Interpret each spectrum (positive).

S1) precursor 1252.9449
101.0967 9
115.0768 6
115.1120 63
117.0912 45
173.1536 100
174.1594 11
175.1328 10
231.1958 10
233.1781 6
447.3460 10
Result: Small ions: 173.1536 C10H21O2+, 117.0912 C6H13O2+, 115.1120 C7H15O+, 101.0967 C6H13O+. Retention time: 6.7 min.

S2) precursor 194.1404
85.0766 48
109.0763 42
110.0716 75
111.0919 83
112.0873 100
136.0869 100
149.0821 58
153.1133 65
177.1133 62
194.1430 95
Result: Mass differences fit NH3 to 177.1133, C2H7N to 149.0821. Formula candidates: C9H16N5+ (84% of fragment height). Under C9H16N5+: assigned ions: 153.1133 C7H13N4+, 149.0821 C7H9N4+, 136.0869 C7H10N3+, 112.0873 C5H10N3+, 111.0919 C6H11N2+, 110.0716 C5H8N3+, 109.0763 C6H9N2+, 85.0766 C4H9N2+. Retention time: 6.7 min.

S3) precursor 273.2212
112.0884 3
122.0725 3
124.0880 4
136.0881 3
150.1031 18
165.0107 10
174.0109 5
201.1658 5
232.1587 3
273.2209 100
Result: Ion formula probably C19H29O+. A better scan would help confirm this. Retention time: 6.8 min.

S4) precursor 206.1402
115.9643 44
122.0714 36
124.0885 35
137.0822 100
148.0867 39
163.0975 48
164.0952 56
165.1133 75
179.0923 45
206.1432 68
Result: Small ions: 165.1133 C8H13N4+, 148.0867 C8H10N3+, 137.0822 C6H9N4+, 122.0714 C6H8N3+. Retention time: 6.8 min.

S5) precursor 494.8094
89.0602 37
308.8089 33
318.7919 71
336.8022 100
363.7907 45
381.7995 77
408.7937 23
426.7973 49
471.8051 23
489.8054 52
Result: Likely inorganic or metal-containing ion. Retention time: 6.8 min.

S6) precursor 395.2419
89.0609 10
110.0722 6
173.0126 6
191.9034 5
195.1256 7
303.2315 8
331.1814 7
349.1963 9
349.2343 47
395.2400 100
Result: Ion formula probably C20H36NaO6+. A better scan would help confirm this. Retention time: 6.8 min.
Annotated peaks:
395.2400: C20H36NaO6+ (precursor)
349.2343: C19H34NaO4+ loss of CH2O2
303.2315: C20H31O2+ loss of H5NaO4

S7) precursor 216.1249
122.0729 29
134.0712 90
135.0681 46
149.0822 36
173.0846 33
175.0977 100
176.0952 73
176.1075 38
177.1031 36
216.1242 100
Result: Ion formula probably C11H14N5+. This spectrum alone may not be enough to confirm it. Much of the strong signal is not assigned to this ion. Retention time: 6.8 min.

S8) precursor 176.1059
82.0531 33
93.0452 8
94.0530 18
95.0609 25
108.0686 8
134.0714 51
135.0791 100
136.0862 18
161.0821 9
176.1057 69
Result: Small ions: 161.0821 C8H9N4+, 134.0714 C7H8N3+. Retention time: 6.9 min.

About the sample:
Listed for the study as a whole: Homo sapiens, environmental samples
Instrument: Orbitrap (Q-Exactive)
Preparation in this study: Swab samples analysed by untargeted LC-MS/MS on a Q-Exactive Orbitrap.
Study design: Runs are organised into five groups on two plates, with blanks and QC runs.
Material: swab
Repository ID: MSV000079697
